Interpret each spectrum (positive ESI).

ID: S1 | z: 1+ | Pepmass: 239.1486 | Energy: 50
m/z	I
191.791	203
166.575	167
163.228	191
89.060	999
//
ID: Likely formula C10H22O6 ([M+H]+, ion C10H23O6+). This scan alone may not settle the call. (p = 0.74). Observed at 2.7 min.
Structure candidates for C10H22O6 [M+H]+, most likely first: pentaethylene glycol, OCCOCCOCCOCCOCCO: 0.47; something else: 0.53
Peak formulas, by exact mass: m/z 89.060 C4H9O2+

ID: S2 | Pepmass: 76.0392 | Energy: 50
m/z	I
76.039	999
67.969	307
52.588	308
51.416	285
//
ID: Tentative composition C2H6NO2+. This scan alone may not settle the call. Observed at 2.7 min.

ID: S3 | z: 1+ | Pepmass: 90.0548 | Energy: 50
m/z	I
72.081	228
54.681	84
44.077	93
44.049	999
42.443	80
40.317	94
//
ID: [M+H]+ of C3H7NO2; best candidate, uncertain: Alanine, CC(N)C(=O)O. Class: Carboxylic acids and derivatives. (p = 0.51). Observed at 2.7 min.
Structure candidates for C3H7NO2 [M+H]+, most likely first: Alanine, CC(N)C(=O)O: 0.51; Sarcosine, CNCC(=O)O: 0.13; something else: 0.36
Peak formulas, by exact mass: m/z 44.049 C2H6N+

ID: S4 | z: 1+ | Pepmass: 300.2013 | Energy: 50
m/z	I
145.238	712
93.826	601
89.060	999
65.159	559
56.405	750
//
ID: Composition C12H30NO7+; not identified further. This ion alone may not settle the call. Much of the strong signal is not assigned to this ion. Observed at 2.7 min.

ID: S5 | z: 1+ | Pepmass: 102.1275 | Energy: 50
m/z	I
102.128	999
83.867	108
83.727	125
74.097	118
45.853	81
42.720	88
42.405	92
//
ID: Composition C6H16N+; not identified further. This scan alone may not settle the call. Observed at 2.7 min.

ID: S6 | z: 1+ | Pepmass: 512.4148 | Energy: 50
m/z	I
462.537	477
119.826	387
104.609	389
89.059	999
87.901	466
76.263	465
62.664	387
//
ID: Tentative composition C26H58NO8+. Much of the strong signal is not assigned to this ion. Observed at 2.7 min.

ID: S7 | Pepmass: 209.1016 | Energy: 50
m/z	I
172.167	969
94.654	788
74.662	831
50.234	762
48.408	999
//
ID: Composition C8H17O6+; not identified further. This scan alone may not settle the call. Much of the strong signal is not assigned to this ion. Observed at 2.7 min.

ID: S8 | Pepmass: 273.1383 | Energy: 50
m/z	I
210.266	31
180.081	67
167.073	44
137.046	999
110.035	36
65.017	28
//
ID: Tentative composition C19H17N2+. This scan alone may not settle the call. Much of the strong signal is not assigned to this ion. The spectrum may be mixed. Observed at 2.7 min.

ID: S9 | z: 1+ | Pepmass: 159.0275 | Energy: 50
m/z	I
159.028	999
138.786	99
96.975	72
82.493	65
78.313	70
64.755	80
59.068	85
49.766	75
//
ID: Tentative composition C5H4N4NaO+. This scan alone may not settle the call. Observed at 2.7 min.

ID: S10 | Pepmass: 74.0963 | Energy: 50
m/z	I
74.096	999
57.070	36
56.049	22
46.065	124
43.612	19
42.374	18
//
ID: Composition C4H12N+; not identified further. Class: Organonitrogen compounds. May be an in-source fragment. (p = 1.00). Observed at 2.7 min.
Peak formulas, by exact mass: m/z 46.065 C2H8N+; m/z 57.070 C4H9+; m/z 74.096 precursor

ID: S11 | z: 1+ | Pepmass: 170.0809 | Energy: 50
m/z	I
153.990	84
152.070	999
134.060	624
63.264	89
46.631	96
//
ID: Likely formula C8H11NO3 ([M+H]+, ion C8H12NO3+). (p = 0.83). Observed at 2.7 min.
Structure candidates for C8H11NO3 [M+H]+, most likely first: pyridoxine, Cc1ncc(CO)c(CO)c1O: 0.43; something else: 0.57
Peak formulas, by exact mass: m/z 134.060 C8H8NO+; m/z 152.070 C8H10NO2+

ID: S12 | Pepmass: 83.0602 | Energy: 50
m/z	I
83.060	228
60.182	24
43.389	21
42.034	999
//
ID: Composition C4H7N2+; not identified further. This scan alone may not settle the call. (p = 0.98). Observed at 2.7 min.
Peak formulas, by exact mass: m/z 42.034 C2H4N+; m/z 83.060 precursor

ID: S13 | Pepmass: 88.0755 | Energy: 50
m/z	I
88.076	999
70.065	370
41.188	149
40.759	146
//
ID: Likely formula C4H9NO ([M+H]+, ion C4H10NO+). This scan alone may not settle the call. (p = 0.82). Observed at 2.7 min.
Structure candidates for C4H9NO [M+H]+, most likely first: Dimethylacetamide, CC(=O)N(C)C: 0.22; 3-aminobutan-2-one, CC(=O)C(C)N: 0.06; pyrrolidin-3-ol, OC1CCNC1: 0.03; 2-(1-Aziridinyl)ethanol, OCCN1CC1: 0.03; something else: 0.66
Peak formulas, by exact mass: m/z 70.065 C4H8N+; m/z 88.076 precursor

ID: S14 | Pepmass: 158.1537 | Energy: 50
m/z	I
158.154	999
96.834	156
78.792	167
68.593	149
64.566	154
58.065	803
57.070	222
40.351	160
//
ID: Likely formula C9H19NO ([M+H]+, ion C9H20NO+). This scan alone may not settle the call. (p = 0.74). Observed at 2.7 min.
Structure candidates for C9H19NO [M+H]+, most likely first: 2,2,6,6-Tetramethyl-4-piperidinol, CC1(C)CC(O)CC(C)(C)N1: 0.43; something else: 0.57
Peak formulas, by exact mass: m/z 57.070 C4H9+; m/z 58.065 C3H8N+; m/z 158.154 precursor

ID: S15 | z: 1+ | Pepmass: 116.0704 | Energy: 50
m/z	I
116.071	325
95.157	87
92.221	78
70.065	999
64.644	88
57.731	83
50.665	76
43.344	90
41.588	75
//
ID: Likely formula C5H9NO2 ([M+H]+, ion C5H10NO2+). Class: Carboxylic acids and derivatives. This scan alone may not settle the call. (p = 0.78). Observed at 2.7 min.
Structure candidates for C5H9NO2 [M+H]+, most likely first: Proline, O=C(O)C1CCCN1: 0.26; something else: 0.74
Peak formulas, by exact mass: m/z 70.065 C4H8N+; m/z 116.071 precursor

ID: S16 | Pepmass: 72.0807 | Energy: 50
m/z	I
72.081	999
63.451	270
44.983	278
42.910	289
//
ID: Composition C4H10N+; not identified further. This scan alone may not settle the call. Observed at 2.7 min.

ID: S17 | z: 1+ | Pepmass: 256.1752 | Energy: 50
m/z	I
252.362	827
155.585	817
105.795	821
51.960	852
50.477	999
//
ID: Composition C10H26NO6+; not identified further. This ion alone may not settle the call. Much of the strong signal is not assigned to this ion. Observed at 2.7 min.

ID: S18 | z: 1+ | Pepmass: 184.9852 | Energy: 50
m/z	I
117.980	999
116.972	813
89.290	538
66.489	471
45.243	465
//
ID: Likely inorganic or metal-containing ion. This scan alone may not settle the call. (p = 0.78). Observed at 2.7 min.

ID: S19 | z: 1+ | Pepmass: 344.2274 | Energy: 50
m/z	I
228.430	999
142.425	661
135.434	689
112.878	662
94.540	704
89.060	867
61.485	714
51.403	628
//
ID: Tentative composition C14H34NO8+. This scan alone may not settle the call. Much of the strong signal is not assigned to this ion. Observed at 2.7 min.

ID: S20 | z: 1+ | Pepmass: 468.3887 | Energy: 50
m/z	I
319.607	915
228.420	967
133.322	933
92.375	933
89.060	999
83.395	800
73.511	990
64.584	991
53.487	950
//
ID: Tentative composition C24H54NO7+. This scan alone may not settle the call. Much of the strong signal is not assigned to this ion. Observed at 2.7 min.

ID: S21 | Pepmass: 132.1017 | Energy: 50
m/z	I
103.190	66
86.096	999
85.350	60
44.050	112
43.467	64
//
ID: Likely formula C6H13NO2 ([M+H]+, ion C6H14NO2+). (p = 0.99). Observed at 2.7 min.
Structure candidates for C6H13NO2 [M+H]+, most likely first: Leucine, CC(C)CC(N)C(=O)O: 0.38; something else: 0.62
Peak formulas, by exact mass: m/z 44.050 C2H6N+; m/z 86.096 C5H12N+

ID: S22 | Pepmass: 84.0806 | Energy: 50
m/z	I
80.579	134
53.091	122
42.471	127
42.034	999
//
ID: Composition C5H10N+; not identified further. This scan alone may not settle the call. (p = 0.97). Observed at 2.7 min.
Structure candidates for C5H9N [M+H]+, most likely first: Pentanenitrile, CCCCC#N: 0.07; Isovaleronitrile, CC(C)CC#N: 0.03; something else: 0.90
Peak formulas, by exact mass: m/z 42.034 C2H4N+

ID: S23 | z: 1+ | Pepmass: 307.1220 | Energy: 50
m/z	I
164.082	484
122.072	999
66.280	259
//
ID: Tentative composition C14H19N4O2S+. (p = 0.83). Observed at 2.7 min.
Peak formulas, by exact mass: m/z 122.072 C6H8N3+; m/z 164.082 C8H10N3O+

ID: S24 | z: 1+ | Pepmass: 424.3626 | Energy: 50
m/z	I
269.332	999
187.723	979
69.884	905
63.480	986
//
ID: Tentative composition C22H50NO6+. This scan alone may not settle the call. Much of the strong signal is not assigned to this ion. Observed at 2.8 min.

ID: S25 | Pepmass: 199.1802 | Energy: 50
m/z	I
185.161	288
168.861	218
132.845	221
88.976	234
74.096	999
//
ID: Tentative composition C11H23N2O+. (p = 0.80). Observed at 2.8 min.
Structure candidates for C11H22N2O [M+H]+, most likely first: 1-butyl-3-cyclohexylurea, CCCCNC(=O)NC1CCCCC1: 0.27; something else: 0.73
Peak formulas, by exact mass: m/z 74.096 C4H12N+

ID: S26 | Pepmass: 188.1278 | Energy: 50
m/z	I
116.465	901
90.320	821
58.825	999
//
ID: Tentative composition C9H18NO3+. This scan alone may not settle the call. Much of the strong signal is not assigned to this ion. Observed at 2.8 min.

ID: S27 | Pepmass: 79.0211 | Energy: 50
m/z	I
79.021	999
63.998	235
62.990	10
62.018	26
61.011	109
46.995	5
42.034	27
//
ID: [M+H]+ of C2H6OS, probably Dimethyl sulfoxide, C[S+](C)[O-]. (p = 0.78). Observed at 2.8 min.
Structure candidates for C2H6OS [M+H]+, most likely first: Dimethyl sulfoxide, C[S+](C)[O-]: 0.78; something else: 0.22
Peak formulas, by exact mass: m/z 61.011 C2H5S+; m/z 62.990 CH3OS+; m/z 79.021 precursor

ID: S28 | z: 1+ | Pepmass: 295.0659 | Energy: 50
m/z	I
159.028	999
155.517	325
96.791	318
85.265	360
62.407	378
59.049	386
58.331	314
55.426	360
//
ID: Tentative composition C10H8N8NaO2+. This scan alone may not settle the call. Much of the strong signal is not assigned to this ion. Observed at 2.8 min.

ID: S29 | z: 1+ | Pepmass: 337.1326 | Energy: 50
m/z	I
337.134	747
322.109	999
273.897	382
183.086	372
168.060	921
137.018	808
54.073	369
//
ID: Tentative composition C15H21N4O3S+. (p = 0.72). Observed at 2.8 min.
Structure candidates for C15H20N4O3S [M+H]+, most likely first: CN(Cc1cn2ccsc2n1)C(=O)NC1CCC(C(=O)O)CC1 (in silico): 0.14; something else: 0.86
Peak formulas, by exact mass: m/z 137.018 C6H5N2S+; m/z 168.060 C7H10N3S+; m/z 322.109 C14H18N4O3S+•; m/z 337.134 precursor

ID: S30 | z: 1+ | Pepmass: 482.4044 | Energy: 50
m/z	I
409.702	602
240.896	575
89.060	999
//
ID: Tentative composition C25H56NO7+. This scan alone may not settle the call. Much of the strong signal is not assigned to this ion. Observed at 2.8 min.

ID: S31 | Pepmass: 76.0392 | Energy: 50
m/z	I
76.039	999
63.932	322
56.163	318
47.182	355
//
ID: Tentative composition C2H6NO2+. This scan alone may not settle the call. Observed at 2.8 min.

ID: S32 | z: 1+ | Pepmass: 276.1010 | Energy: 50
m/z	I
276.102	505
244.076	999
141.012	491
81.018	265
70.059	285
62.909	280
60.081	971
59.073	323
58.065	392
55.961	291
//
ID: Tentative composition C10H18N3O4S+. This scan alone may not settle the call. (p = 0.70). Observed at 2.8 min.
Peak formulas, by exact mass: m/z 58.065 C3H8N+; m/z 60.081 C3H10N+; m/z 81.018 CH5O4+; m/z 141.012 C5H5N2OS+; m/z 244.076 C9H14N3O3S+; m/z 276.102 precursor

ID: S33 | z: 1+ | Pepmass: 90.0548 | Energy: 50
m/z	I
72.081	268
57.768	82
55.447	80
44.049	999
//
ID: [M+H]+ of C3H7NO2; best candidate, uncertain: Alanine, CC(N)C(=O)O. (p = 0.51). Observed at 2.8 min.
Structure candidates for C3H7NO2 [M+H]+, most likely first: Alanine, CC(N)C(=O)O: 0.51; Sarcosine, CNCC(=O)O: 0.13; something else: 0.36
Peak formulas, by exact mass: m/z 44.049 C2H6N+

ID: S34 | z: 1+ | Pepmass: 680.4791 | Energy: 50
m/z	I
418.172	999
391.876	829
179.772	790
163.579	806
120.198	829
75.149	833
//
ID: Composition C42H67NO4P+; not identified further. This ion alone may not settle the call. Much of the strong signal is not assigned to this ion. Observed at 2.8 min.

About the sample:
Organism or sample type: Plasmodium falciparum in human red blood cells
Instrument: Thermo Orbitrap Exploris 240
Time: 8 h
Health: infected
Dose: 41 µM
Material: red blood cells
Strain: PfD7-GFP
This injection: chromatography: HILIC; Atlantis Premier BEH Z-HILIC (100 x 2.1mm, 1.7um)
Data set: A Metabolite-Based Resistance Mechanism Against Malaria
